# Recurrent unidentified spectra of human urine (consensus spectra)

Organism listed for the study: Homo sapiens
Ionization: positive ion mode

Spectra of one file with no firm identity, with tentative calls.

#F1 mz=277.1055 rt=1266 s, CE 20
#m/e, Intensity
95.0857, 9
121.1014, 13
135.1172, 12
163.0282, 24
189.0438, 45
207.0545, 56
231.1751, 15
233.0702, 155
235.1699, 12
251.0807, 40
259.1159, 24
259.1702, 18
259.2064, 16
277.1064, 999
By mass alone: 135.1172 C10H15+, 121.1014 C9H13+, 95.0857 C7H11+. No confident formula. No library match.

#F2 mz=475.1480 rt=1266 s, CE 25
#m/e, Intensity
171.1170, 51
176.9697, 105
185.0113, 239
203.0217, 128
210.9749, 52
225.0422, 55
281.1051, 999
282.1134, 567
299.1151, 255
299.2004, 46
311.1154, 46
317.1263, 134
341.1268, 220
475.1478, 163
Mass differences fit C6H8O6 to 299.1151. By mass alone: 171.1170 C13H15+. Ranked ion formulas (unconfirmed): C19H28N2O10P+ (score 0.15, explains 92%). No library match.

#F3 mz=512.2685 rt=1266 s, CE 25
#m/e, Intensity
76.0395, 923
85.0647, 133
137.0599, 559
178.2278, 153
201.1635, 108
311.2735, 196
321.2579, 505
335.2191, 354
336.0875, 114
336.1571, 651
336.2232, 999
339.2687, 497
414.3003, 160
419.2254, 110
Best ion formula, uncertain: C26H42NO7S+.
Assigned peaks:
  419.2254: C24H35O4S+ loss of C2H7NO3
  414.3003: C26H40NO3+ loss of H2O4S
  339.2687: C24H35O+
  336.1571: C18H24O6+•
  321.2579: C24H33+
  311.2735: C23H35+
  201.1635: C15H21+
  137.0599: C8H9O2+
  85.0647: C5H9O+
  76.0395: C2H6NO2+

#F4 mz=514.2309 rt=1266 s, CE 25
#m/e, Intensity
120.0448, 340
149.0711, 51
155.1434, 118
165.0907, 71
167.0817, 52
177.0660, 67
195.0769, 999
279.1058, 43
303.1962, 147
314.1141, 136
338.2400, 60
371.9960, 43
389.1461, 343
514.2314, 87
By mass alone: 167.0817 C8H11N2O2+, 155.1434 C10H19O+. No confident formula. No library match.

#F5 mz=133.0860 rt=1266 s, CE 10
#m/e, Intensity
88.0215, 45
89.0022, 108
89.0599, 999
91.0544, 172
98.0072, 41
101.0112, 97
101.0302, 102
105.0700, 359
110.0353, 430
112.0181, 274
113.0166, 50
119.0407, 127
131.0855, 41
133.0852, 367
The ion is C6H13O3+. Possibly formed in the source.

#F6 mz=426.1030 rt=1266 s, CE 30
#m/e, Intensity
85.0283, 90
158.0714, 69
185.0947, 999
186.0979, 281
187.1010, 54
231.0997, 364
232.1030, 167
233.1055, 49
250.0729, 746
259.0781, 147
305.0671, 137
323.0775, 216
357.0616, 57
By mass alone: 158.0714 C9H8N3+, 85.0283 C4H5O2+. No confident formula. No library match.

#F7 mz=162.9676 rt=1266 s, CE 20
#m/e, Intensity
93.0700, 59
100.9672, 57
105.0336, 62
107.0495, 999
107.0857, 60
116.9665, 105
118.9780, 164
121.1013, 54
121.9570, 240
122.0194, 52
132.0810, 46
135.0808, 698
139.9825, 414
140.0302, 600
Mass differences fit CO2 to 118.9780. No confident formula. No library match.

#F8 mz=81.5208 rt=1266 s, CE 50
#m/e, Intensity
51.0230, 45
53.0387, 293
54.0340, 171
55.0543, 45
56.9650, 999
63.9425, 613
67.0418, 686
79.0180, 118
No confident formula. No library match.

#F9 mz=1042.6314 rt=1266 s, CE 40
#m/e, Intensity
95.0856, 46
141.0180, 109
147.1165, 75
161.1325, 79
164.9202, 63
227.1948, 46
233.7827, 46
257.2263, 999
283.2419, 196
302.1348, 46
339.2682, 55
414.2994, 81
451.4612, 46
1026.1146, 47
Best ion formula, uncertain: C54H92NO18+.
Assigned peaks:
  339.2682: C24H35O+
  283.2419: C21H31+
  257.2263: C19H29+
  161.1325: C12H17+
  147.1165: C11H15+
  141.0180: C6H5O4+
  95.0856: C7H11+

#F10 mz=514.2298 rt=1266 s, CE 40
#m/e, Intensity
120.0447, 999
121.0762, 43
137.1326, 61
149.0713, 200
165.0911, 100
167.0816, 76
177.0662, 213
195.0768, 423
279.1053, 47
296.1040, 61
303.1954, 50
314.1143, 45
By mass alone: 167.0816 C8H11N2O2+, 137.1326 C10H17+. Ranked ion formulas (unconfirmed): C25H32N5O7+ (score 0.11, explains 94%). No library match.

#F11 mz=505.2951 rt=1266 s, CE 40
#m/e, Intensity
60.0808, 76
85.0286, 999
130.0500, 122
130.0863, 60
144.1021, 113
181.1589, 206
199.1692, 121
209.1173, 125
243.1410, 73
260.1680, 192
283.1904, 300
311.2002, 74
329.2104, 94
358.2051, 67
By mass alone: 144.1021 C7H14NO2+, 130.0863 C6H12NO2+, 130.0500 C5H8NO3+, 85.0286 C4H5O2+, 60.0808 C3H10N+. Commonly read as 85.0286 (the acylcarnitine marker), though other structures fit. Ranked ion formulas (unconfirmed): C24H45N2O7S+ (score 0.24, explains 93%). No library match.

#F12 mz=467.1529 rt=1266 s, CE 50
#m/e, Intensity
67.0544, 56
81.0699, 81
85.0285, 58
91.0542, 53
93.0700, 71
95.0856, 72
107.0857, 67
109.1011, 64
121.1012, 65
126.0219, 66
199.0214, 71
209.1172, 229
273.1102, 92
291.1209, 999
Likely formula C20H28O11 ([M+Na]+, ion C20H28NaO11+).
Assigned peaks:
  291.1209: C14H20NaO5+
  273.1102: C14H18NaO4+
  209.1172: C12H17O3+
  199.0214: C6H8NaO6+
  121.1012: C9H13+
  109.1011: C8H13+
  107.0857: C8H11+
  95.0856: C7H11+
  93.0700: C7H9+
  91.0542: C7H7+
  85.0285: C4H5O2+
  81.0699: C6H9+
  67.0544: C5H7+

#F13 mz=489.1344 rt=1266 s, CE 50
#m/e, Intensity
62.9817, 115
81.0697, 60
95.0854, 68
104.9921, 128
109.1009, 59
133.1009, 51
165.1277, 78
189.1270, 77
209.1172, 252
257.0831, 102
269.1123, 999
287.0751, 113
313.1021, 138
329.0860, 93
Mass differences fit C6H8O6 to 313.1021. By mass alone: 165.1277 C11H17O+, 109.1009 C8H13+, 95.0854 C7H11+, 81.0697 C6H9+. No confident formula. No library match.

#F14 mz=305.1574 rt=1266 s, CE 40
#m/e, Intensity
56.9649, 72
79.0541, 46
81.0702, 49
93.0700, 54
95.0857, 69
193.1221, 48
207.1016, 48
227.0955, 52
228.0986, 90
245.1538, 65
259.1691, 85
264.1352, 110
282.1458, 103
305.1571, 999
By mass alone: 95.0857 C7H11+, 93.0700 C7H9+, 81.0702 C6H9+, 79.0541 C6H7+. No confident formula. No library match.

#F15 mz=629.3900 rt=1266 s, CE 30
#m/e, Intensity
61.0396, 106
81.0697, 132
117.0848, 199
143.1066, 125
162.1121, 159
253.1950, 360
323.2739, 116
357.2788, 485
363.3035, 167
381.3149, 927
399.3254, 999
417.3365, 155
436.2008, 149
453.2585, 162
Likely formula C33H56O11 ([M+H]+, ion C33H57O11+).
Assigned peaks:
  417.3365: C27H45O3+
  399.3254: C27H43O2+
  357.2788: C24H37O2+
  323.2739: C24H35+
  253.1950: C19H25+
  143.1066: C8H15O2+
  81.0697: C6H9+

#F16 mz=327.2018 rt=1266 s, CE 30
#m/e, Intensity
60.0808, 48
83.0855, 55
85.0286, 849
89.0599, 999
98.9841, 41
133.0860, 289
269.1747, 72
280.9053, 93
[M+H]+ of C14H30O8, probably heptaethylene glycol, OCCOCCOCCOCCOCCOCCOCCO.
Structure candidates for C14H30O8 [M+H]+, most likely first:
  heptaethylene glycol, OCCOCCOCCOCCOCCOCCOCCO, p=0.74
  not listed, p=0.26
Assigned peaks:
  133.0860: C6H13O3+ from *CCOCCOCCO
  89.0599: C4H9O2+ from *CCOCCO
  85.0286: C4H5O2+
  83.0855: C6H11+

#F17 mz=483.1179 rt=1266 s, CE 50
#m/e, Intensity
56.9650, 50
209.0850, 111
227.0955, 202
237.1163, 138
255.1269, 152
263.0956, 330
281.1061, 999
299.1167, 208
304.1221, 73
Ranked ion formulas (unconfirmed): C22H28ClN2O4S2+ (score 0.09, explains 96%). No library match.

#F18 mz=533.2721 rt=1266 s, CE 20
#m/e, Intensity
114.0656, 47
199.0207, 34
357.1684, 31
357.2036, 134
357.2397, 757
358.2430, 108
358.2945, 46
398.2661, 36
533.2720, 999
Likely formula C27H42O9 ([M+Na]+, ion C27H42NaO9+). Class: Steroids and steroid derivatives.
Structure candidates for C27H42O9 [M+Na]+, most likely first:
  17alpha-hydroxypregnanolone glucuronide, CC(=O)C1(O)CCC2C3CCC4CC(OC5OC(C(=O)O)C(O)C(O)C5O)CCC4(C)C3CCC21C, p=0.08
  CC12CCC(O)CC1CCC1C2CCC2(C)C(C(=O)COC3OC(C(=O)O)C(O)C(O)C3O)CCC12, p=0.06
  not listed, p=0.86
Assigned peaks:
  533.2720: C27H42NaO9+ (precursor)
  357.2397: C21H34NaO3+
  357.2036: C20H30NaO4+
  357.1684: C19H26NaO5+
  199.0207: C6H8NaO6+

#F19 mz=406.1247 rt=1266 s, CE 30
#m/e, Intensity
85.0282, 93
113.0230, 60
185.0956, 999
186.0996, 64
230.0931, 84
Ranked ion formulas (unconfirmed): C18H20N3O8+ (score 0.67, explains 67%). The first would be C18H19N3O8 as [M+H]+. Under C18H20N3O8+: assigned ions: 230.0931 C12H12N3O2+, 185.0956 C13H13O+, 113.0230 C5H5O3+, 85.0282 C4H5O2+. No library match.

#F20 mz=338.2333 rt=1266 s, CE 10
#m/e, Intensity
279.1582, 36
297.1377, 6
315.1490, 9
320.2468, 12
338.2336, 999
Best ion formula, uncertain: C19H32NO4+.

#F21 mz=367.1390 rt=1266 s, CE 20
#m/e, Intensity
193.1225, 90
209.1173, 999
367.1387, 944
Ranked ion formulas (unconfirmed): C18H23O8+ (score 0.90, explains 85%). Under C18H23O8+: fragments: 209.1173 C12H17O3+, 193.1225 C12H17O2+. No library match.

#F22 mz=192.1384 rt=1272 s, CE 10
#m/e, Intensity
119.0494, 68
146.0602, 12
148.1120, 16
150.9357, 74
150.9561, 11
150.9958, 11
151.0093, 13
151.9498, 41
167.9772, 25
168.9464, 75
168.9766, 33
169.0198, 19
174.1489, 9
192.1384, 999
Best ion formula, uncertain: C12H18NO+.

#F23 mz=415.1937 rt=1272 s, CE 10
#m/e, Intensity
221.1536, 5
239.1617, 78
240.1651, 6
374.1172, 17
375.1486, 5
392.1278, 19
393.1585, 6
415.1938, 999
Likely formula C18H32O9 ([M+Na]+, ion C18H32NaO9+). This scan alone may not settle the call.
Assigned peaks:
  415.1938: C18H32NaO9+ (precursor)
  239.1617: C12H24NaO3+
  221.1536: C14H21O2+

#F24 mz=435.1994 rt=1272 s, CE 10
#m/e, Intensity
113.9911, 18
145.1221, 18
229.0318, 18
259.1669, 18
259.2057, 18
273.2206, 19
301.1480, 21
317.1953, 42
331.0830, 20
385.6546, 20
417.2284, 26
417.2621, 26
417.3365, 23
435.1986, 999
Best ion formula, uncertain: C21H32NaO8+. This scan alone may not settle the call.

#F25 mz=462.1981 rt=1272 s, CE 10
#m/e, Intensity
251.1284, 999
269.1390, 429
Likely formula C20H28O11 ([M+NH4]+, ion C20H32NO11+).
Assigned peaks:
  269.1390: C14H21O5+
  251.1284: C14H19O4+

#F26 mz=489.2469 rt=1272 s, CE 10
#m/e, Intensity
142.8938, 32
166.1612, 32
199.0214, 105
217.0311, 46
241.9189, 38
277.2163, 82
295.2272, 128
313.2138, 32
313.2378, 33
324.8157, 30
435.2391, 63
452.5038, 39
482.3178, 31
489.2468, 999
Tentatively Androsterone glucuronide, CC12CCC3C(CCC4CC(OC5OC(C(=O)O)C(O)C(O)C5O)CCC43C)C1CCC2=O or a related isomer (C25H38O8, [M+Na]+).
Structure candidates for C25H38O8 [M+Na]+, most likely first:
  Androsterone glucuronide, CC12CCC3C(CCC4CC(OC5OC(C(=O)O)C(O)C(O)C5O)CCC43C)C1CCC2=O, p=0.44
  not listed, p=0.56
Assigned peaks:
  489.2468: C25H38NaO8+ (precursor)
  435.2391: C24H35O7+ loss of CH3NaO
  313.2378: C18H33O4+
  313.2138: C19H30NaO2+
  295.2272: C18H31O3+
  277.2163: C18H29O2+
  199.0214: C6H8NaO6+

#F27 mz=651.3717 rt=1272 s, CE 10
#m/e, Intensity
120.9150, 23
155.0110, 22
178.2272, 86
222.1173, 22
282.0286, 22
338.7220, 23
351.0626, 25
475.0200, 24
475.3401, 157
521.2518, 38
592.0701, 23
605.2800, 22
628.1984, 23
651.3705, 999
The ion is C33H56NaO11+. This scan alone may not settle the call.

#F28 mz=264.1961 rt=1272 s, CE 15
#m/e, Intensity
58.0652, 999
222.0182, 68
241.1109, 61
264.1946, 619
By mass alone: 58.0652 C3H8N+. Ranked ion formulas (unconfirmed): C16H26NO2+ (score 0.10, explains 31%). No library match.

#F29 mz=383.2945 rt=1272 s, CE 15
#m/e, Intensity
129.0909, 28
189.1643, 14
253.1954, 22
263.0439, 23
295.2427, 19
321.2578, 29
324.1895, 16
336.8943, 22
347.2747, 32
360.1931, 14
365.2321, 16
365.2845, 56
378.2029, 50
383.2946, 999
Best ion formula, uncertain: C26H39O2+.
Structure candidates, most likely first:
  Inecalcitol, CC(CC#CC(C)(C)O)C1CCC2C(=CC=C3CC(O)CC(O)C3)CCCC21C as [M+H-H2O]+, p=0.30
  COC(=O)C=CC(C)C1=CCC2C3CCC4CC(C)CCC4(C)C3=CCC12C as [M+H]+, p=0.04
  not listed, p=0.66
Assigned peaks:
  383.2946: C26H39O2+ (precursor)
  365.2845: C26H37O+ loss of H2O
  347.2747: C26H35+ loss of 2 H2O
  321.2578: C24H33+ loss of C2H6O2
  295.2427: C22H31+ loss of C4H8O2
  253.1954: C19H25+
  189.1643: C14H21+
  129.0909: C7H13O2+
